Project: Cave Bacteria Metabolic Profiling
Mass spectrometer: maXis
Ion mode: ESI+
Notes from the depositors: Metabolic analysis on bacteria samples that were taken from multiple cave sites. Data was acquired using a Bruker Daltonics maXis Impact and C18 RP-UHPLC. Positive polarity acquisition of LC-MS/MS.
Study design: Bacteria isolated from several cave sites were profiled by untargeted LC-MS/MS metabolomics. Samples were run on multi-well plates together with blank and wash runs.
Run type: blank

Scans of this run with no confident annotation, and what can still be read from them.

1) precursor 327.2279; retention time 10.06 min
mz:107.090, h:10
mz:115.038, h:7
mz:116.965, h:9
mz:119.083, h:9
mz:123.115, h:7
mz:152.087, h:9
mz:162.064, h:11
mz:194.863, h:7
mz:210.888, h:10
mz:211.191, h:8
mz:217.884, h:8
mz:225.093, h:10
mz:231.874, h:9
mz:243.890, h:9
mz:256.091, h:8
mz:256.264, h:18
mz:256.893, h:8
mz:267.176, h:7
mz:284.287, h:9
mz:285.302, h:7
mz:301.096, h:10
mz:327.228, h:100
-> Best ion formula, uncertain: C20H32NaO2+. This ion alone may not settle the call.

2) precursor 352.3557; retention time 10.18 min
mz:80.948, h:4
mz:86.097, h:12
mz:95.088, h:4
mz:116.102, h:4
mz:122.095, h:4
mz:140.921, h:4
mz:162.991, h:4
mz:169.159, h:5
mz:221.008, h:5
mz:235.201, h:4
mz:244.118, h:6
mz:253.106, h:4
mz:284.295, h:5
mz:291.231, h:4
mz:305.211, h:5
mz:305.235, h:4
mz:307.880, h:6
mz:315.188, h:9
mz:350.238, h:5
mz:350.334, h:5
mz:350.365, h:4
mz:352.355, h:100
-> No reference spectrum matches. No confident formula. Precursor loses C5H8 to 284.295. By mass alone: 86.097 C5H12N+.

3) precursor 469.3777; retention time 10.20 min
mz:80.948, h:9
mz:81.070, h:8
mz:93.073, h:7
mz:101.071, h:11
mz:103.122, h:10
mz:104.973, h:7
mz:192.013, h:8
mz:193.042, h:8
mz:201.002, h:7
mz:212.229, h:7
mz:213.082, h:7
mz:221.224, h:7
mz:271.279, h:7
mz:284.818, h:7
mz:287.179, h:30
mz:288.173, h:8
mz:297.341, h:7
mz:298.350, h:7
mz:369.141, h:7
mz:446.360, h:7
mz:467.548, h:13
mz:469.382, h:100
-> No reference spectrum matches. No confident formula. By mass alone: 103.122 C5H15N2+, 101.071 C4H9N2O+.

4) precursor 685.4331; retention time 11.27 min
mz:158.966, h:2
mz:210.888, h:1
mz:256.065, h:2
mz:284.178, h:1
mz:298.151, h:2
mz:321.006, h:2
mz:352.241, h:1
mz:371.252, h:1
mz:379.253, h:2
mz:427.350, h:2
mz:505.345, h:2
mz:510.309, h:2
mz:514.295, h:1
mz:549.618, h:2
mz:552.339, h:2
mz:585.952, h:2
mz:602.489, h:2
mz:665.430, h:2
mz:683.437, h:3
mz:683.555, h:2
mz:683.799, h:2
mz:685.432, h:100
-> Best ion formula, uncertain: C42H63NaO4P+. This ion alone may not settle the call.

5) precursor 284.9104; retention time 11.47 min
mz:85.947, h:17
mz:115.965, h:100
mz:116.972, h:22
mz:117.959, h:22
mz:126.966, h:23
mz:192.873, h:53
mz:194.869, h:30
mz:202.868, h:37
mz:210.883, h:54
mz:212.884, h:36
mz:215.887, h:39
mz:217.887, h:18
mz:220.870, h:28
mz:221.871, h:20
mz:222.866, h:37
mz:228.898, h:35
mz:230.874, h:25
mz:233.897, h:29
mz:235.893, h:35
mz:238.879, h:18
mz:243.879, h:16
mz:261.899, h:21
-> Reads as inorganic or metal-containing ion. Confidence 0.80.

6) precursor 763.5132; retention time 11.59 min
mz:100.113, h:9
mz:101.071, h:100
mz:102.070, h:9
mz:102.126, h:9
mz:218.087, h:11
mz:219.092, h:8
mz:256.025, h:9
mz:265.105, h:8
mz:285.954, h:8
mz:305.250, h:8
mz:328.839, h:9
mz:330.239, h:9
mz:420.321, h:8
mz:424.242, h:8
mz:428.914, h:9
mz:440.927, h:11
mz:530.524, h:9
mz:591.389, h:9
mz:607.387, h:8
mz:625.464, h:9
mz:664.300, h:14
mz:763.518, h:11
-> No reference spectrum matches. No confident formula. By mass alone: 101.071 C4H9N2O+, 100.113 C6H14N+.

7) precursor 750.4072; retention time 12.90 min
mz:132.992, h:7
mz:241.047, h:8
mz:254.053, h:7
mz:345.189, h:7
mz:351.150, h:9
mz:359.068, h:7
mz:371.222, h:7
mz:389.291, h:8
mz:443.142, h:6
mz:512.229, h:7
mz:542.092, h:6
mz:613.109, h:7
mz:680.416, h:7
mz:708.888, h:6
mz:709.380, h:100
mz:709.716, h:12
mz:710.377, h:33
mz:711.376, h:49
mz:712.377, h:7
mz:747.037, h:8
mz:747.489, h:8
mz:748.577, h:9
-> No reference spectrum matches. Candidate ion formulas, none certain: C39H60NO13+ (score 0.11, explains 71%).

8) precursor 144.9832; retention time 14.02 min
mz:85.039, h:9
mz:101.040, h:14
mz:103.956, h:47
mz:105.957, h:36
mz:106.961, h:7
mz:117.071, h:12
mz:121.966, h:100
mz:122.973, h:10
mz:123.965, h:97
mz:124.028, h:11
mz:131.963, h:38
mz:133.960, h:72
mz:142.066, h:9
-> Reads as inorganic or metal-containing ion. Confidence 0.80.
